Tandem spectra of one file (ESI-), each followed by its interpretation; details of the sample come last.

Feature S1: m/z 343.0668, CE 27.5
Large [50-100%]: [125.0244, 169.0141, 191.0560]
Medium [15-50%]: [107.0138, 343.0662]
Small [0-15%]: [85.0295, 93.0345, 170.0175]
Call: Main product ions: 191.0560 C7H11O6-, 169.0141 C7H5O5-. Likely Theogallin, O=C(OC1CC(O)(C(=O)O)CC(O)C1O)c1cc(O)c(O)c(O)c1 or a close isomer (C14H16O10, [M-H]-).
Candidates for C14H16O10 [M-H]-, with the chance of each: 4-O-Galloylquinic acid, O=C(OC1C(O)CC(O)(C(=O)O)CC1O)c1cc(O)c(O)c(O)c1 30% | Theogallin, O=C(OC1CC(O)(C(=O)O)CC(O)C1O)c1cc(O)c(O)c(O)c1 24% | O=C(OC1(C(=O)O)CC(O)C(O)C(O)C1)c1cc(O)c(O)c(O)c1 7% | not listed 39%

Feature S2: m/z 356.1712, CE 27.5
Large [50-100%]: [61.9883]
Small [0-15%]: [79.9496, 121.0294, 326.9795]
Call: Ion formula probably C17H26NO7-.

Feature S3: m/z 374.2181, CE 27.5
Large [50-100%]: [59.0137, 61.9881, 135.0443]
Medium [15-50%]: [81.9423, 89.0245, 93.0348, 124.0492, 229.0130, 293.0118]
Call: Fragments: 93.0348 C6H5O-, 89.0245 C3H5O3-, 59.0137 C2H3O2-. Ion formula probably C18H32NO7-.

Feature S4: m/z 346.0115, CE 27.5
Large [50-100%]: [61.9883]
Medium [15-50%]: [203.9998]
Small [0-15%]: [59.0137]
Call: No formula scored well. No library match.

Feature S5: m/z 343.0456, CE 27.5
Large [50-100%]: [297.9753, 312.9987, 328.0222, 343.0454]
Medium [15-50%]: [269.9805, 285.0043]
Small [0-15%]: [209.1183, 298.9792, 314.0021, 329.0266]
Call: Tentatively COc1cc2c(=O)oc3c(OC)c(O)cc4c(=O)oc(c1OC)c2c34 (C17H12O8, [M-H]-).
Candidates for C17H12O8 [M-H]-, with the chance of each: COc1cc2c(=O)oc3c(OC)c(O)cc4c(=O)oc(c1OC)c2c34 60% | COc1cc2oc(=O)c3c(OC)c(O)cc4oc(=O)c(c1OC)c2c43 6% | COc1c(OC)c2oc(=O)c3cc(O)c(O)c4oc(=O)c(c1C)c2c43 5% | COc1cc2c(=O)oc3c(OC)c(OC)cc4c(=O)oc(c1O)c2c34 3% | not listed 26%

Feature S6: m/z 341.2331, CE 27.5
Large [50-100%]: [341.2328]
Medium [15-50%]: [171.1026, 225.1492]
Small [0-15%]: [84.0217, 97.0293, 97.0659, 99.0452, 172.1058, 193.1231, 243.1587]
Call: Assigned ions: 225.1492 C13H21O3-, 193.1231 C12H17O2-, 171.1026 C9H15O3-, 99.0452 C5H7O2-, 97.0659 C6H9O-, 97.0293 C5H5O2-. A weak lead: FA 18:2;O3 methyl ester, C19H34O5, [M-H]-.

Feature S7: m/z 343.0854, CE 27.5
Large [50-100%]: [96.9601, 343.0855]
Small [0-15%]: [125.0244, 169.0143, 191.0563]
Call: Peaks explained: 169.0143 C7H5O5-, 96.9601 HO4S-. Likely formula C15H20O7S ([M-H]-, ion C15H19O7S-).

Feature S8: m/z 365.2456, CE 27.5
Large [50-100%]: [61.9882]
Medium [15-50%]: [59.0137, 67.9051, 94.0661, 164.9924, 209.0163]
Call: Fragments with one fitting formula: 94.0661 C6H8N-, 59.0137 C2H3O2-. Formula candidates: C20H33N2O4- 0.11. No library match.

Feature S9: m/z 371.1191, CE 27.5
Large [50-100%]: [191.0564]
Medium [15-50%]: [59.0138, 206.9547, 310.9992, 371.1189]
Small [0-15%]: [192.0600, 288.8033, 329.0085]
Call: Neutral losses: C6H12O6 to 191.0564. Fragments with one fitting formula: 59.0138 C2H3O2-. No formula scored well. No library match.

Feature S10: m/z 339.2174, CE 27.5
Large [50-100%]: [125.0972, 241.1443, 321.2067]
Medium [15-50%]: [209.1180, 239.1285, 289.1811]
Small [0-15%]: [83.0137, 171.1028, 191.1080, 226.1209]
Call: Neutral losses: H2O to 321.2067. Fragment formulas: 321.2067 C19H29O4-, 241.1443 C13H21O4-, 239.1285 C13H19O4-, 125.0972 C8H13O-. A weak lead: FA 18:3;O3 methyl ester, C19H32O5, [M-H]-.

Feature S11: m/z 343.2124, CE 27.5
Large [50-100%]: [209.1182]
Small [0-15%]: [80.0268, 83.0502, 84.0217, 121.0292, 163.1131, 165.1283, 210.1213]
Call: Peaks explained: 209.1182 C12H17O3-, 165.1283 C11H17O-, 163.1131 C11H15O-, 121.0292 C7H5O2-, 83.0502 C5H7O-. Tentatively delta14-10-PhytoF, CCC(O)C=CC1OC(C(O)CCCCCCCC(=O)O)CC1O or a related isomer (C18H32O6, [M-H]-).
Candidates for C18H32O6 [M-H]-, with the chance of each: delta14-10-PhytoF, CCC(O)C=CC1OC(C(O)CCCCCCCC(=O)O)CC1O 36% | FA 18:2+4O, CCC(O)C1CC(O)C(C=CC(O)CCCCCCCC(=O)O)O1 6% | delta10-13-PhytoF, CCC1OC(C(O)C=CC(O)CCCCCCCC(=O)O)CC1O 5% | delta14-9-PhytoF, CCC(O)C=CC(O)C1CC(O)C(CCCCCCCC(=O)O)O1 4% | not listed 49%

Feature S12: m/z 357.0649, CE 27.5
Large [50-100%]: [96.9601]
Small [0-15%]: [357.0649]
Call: Formula candidates: C15H17O8S- 0.82. The first would be C15H18O8S as [M-H]-. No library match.

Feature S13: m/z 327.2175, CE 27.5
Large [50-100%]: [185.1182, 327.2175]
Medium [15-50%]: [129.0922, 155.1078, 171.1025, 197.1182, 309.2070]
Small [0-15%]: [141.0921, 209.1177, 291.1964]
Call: Neutral losses: H2O to 309.2070, 2 H2O to 291.1964. Fragments: 309.2070 C18H29O4-, 197.1182 C11H17O3-, 185.1182 C10H17O3-, 171.1025 C9H15O3-, 155.1078 C9H15O2-, 129.0922 C7H13O2-. A weak lead: FA 18:2;O3, C18H32O5, [M-H]-.

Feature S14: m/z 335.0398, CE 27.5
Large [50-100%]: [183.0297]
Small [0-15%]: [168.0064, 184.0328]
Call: Tentatively COC(=O)c1cc(O)c(O)c(OC(=O)c2cc(O)c(O)c(O)c2)c1 or a related isomer (C15H12O9, [M-H]-). Class: Depsides and depsidones.
Candidates for C15H12O9 [M-H]-, with the chance of each: COC(=O)c1cc(O)c(O)c(OC(=O)c2cc(O)c(O)c(O)c2)c1 23% | COC(=O)c1cc(O)c(OC(=O)c2cc(O)c(O)c(O)c2)c(O)c1 (in silico) 7% | not listed 70%

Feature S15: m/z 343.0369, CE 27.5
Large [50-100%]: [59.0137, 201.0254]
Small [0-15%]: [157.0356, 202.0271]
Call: Fragments with one fitting formula: 59.0137 C2H3O2-. Formula candidates: C14H10F3N2O3S- 0.08. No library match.

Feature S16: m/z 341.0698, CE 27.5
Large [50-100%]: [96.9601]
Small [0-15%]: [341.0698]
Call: Formula candidates: C15H17O7S- 0.65. The first would be C15H18O7S as [M-H]-. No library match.

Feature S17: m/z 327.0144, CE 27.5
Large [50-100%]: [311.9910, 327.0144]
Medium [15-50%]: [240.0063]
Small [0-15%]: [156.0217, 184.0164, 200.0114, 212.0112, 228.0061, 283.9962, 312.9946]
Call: Tentatively COc1c(O)cc2c(=O)oc3c4c(cc5c(=O)oc1c2c35)OCO4 or a related isomer (C16H8O8, [M-H]-).
Candidates for C16H8O8 [M-H]-, with the chance of each: COc1c(O)cc2c(=O)oc3c4c(cc5c(=O)oc1c2c35)OCO4 24% | COc1cc2c(=O)oc3c4c(cc5c(=O)oc(c1O)c2c35)OCO4 11% | COc1c(O)cc2c(=O)oc3cc4c(c5c(=O)oc1c2c35)OCO4 8% | not listed 57%

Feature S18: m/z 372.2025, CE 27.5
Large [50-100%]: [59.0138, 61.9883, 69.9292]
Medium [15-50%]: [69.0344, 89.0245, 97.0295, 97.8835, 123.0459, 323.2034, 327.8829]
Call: Fragments: 123.0459 C7H7O2-, 97.0295 C5H5O2-, 89.0245 C3H5O3-, 69.0344 C4H5O-, 59.0138 C2H3O2-. The ion is C18H30NO7-.

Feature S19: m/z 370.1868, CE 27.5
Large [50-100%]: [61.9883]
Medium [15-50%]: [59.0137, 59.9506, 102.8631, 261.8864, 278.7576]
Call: Ion formula probably C18H28NO7-.

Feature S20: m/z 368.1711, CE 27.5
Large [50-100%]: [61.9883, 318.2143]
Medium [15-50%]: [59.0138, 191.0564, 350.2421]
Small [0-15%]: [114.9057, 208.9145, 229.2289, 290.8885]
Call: Fragments: 191.0564 C7H11O6-, 59.0138 C2H3O2-. Ion formula probably C18H26NO7-.

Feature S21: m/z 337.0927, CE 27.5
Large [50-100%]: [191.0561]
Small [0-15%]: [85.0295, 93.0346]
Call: Fragment formulas: 191.0561 C7H11O6-, 85.0295 C4H5O2-. Likely formula C16H18O8 ([M-H]-, ion C16H17O8-). Class: Organooxygen compounds.
Candidates for C16H18O8 [M-H]-, with the chance of each: O=C(C=Cc1ccc(O)cc1)OC1CC(O)(C(=O)O)CC(O)C1O 30% | O=C(C=Cc1ccc(O)cc1)OC1(C(=O)O)CC(O)C(O)C(O)C1 17% | O=C(C=Cc1ccc(O)cc1)OC(=O)C1(O)CC(O)C(O)C(O)C1 12% | not listed 41%

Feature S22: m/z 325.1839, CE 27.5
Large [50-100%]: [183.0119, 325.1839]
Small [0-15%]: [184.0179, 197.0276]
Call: Main product ions: 197.0276 C9H9O3S-, 183.0119 C8H7O3S-. Tentatively 4-dodecan-6-ylbenzenesulfonic acid, CCCCCCC(CCCCC)c1ccc(S(=O)(=O)O)cc1 or a related isomer (C18H30O3S, [M-H]-). Class: Benzene and substituted derivatives.
Candidates for C18H30O3S [M-H]-, with the chance of each: 4-dodecan-3-ylbenzenesulfonic acid, CCCCCCCCCC(CC)c1ccc(S(=O)(=O)O)cc1 30% | 4-dodecan-2-ylbenzenesulfonic acid, CCCCCCCCCCC(C)c1ccc(S(=O)(=O)O)cc1 9% | 4-dodecan-6-ylbenzenesulfonic acid, CCCCCCC(CCCCC)c1ccc(S(=O)(=O)O)cc1 3% | 4-(4,6,8-trimethylnonan-3-yl)benzenesulfonic acid, CCC(c1ccc(S(=O)(=O)O)cc1)C(C)CC(C)CC(C)C 3% | not listed 55%

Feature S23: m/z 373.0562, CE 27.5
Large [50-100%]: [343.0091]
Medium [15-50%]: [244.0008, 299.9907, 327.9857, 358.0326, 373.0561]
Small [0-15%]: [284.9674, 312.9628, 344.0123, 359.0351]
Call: Tentatively COc1cc2c(=O)oc3c(OC)c(OC)c(O)c4c(=O)oc(c1OC)c2c34 or a related isomer (C18H14O9, [M-H]-).
Candidates for C18H14O9 [M-H]-, with the chance of each: COc1cc2c(=O)oc3c(OC)c(OC)c(O)c4c(=O)oc(c1OC)c2c34 7% | COc1c(OC)c2oc(=O)c3cc(O)c(OC)c4oc(=O)c(c1OC)c2c43 (in silico) 3% | not listed 90%

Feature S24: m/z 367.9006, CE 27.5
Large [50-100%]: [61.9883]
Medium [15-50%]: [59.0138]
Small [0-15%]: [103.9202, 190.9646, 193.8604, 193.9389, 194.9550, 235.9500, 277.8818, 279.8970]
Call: Likely inorganic or metal-containing ion.

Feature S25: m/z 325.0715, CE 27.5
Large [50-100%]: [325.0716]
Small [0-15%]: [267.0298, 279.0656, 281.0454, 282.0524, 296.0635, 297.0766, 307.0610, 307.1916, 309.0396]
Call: Neutral losses: H2O to 307.0610, CO to 297.0766, CH2O2 to 279.0656. Main product ions: 307.0610 C18H11O5-, 297.0766 C17H13O5-, 281.0454 C16H9O5-. The ion is C18H13O6-.

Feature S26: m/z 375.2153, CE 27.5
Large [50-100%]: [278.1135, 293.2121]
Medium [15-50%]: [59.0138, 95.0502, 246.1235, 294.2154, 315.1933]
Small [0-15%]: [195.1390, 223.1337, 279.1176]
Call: Fragments with one fitting formula: 95.0502 C6H7O-, 59.0138 C2H3O2-. No formula scored well. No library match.

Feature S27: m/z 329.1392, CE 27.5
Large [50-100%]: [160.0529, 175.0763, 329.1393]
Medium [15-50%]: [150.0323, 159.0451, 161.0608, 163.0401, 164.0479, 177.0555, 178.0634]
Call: Assigned ions: 177.0555 C10H9O3-, 175.0763 C11H11O2-, 163.0401 C9H7O3-, 161.0608 C10H9O2-, 159.0451 C10H7O2-. Tentatively Imperanene, COc1cc(C=CC(CO)Cc2ccc(O)c(OC)c2)ccc1O or a related isomer (C19H22O5, [M-H]-).
Candidates for C19H22O5 [M-H]-, with the chance of each: Imperanene, COc1cc(C=CC(CO)Cc2ccc(O)c(OC)c2)ccc1O 35% | not listed 65%

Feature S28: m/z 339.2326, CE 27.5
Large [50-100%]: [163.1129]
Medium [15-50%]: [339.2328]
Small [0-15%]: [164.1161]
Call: [M-H]- of C23H32O2, probably 2,2`-Methylenebis(6-tert-butyl-p-cresol), Cc1cc(Cc2cc(C)cc(C(C)(C)C)c2O)c(O)c(C(C)(C)C)c1. Class: Benzene and substituted derivatives.
Candidates for C23H32O2 [M-H]-, with the chance of each: 2,2`-Methylenebis(6-tert-butyl-p-cresol), Cc1cc(Cc2cc(C)cc(C(C)(C)C)c2O)c(O)c(C(C)(C)C)c1 88% | not listed 12%

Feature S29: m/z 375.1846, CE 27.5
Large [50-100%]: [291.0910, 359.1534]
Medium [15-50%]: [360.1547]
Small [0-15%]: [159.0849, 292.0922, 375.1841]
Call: Formula candidates: C20H28N2O3P- 0.42; C21H28ClN2O2- 0.16. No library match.

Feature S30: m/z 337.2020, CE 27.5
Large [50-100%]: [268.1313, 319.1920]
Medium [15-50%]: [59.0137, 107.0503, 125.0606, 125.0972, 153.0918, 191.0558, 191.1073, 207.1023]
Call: Neutral losses: H2O to 319.1920. Fragments with one fitting formula: 125.0972 C8H13O-, 107.0503 C7H7O-, 59.0137 C2H3O2-. No formula scored well. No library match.

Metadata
Species named by the depositors: Nyssa sinensis
Acquired on: Q Exactive
Dataset: Reference metabolome of Nyssa sinensis, several tissues, redundant spectra removed
